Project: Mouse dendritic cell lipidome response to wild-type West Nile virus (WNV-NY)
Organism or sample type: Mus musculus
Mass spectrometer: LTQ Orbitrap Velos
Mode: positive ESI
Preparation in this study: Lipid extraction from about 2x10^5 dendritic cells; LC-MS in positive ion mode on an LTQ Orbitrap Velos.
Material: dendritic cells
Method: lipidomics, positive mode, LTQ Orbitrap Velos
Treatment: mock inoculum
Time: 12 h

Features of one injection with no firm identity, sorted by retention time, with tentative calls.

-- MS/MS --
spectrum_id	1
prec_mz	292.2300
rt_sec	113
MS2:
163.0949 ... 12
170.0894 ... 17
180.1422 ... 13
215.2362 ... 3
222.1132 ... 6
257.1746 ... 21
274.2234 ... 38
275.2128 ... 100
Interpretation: The ion is C18H30NO2+. A better scan would help confirm this. Much of the strong signal is not assigned to this ion.

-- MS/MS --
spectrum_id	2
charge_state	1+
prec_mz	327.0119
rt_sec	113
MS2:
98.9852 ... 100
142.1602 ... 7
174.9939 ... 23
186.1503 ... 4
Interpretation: Tentative composition C9H19Cl3O4P+. Class: Organic phosphoric acids and derivatives. (p = 0.88).
Ranked candidates for C9H18Cl3O4P [M+H]+: Tris(1-chloro-2-propyl)phosphate, CC(CCl)OP(=O)(OC(C)CCl)OC(C)CCl, p=0.30 | Tris(2-chloropropyl) phosphate, CC(Cl)COP(=O)(OCC(C)Cl)OCC(C)Cl, p=0.04 | none of these, p=0.66

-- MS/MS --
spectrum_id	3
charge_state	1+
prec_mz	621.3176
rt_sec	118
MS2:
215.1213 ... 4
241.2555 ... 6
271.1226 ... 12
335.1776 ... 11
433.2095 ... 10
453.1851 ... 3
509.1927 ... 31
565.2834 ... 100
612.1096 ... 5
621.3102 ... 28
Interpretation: The ion is C33H51O7P2+. A better scan would help confirm this.
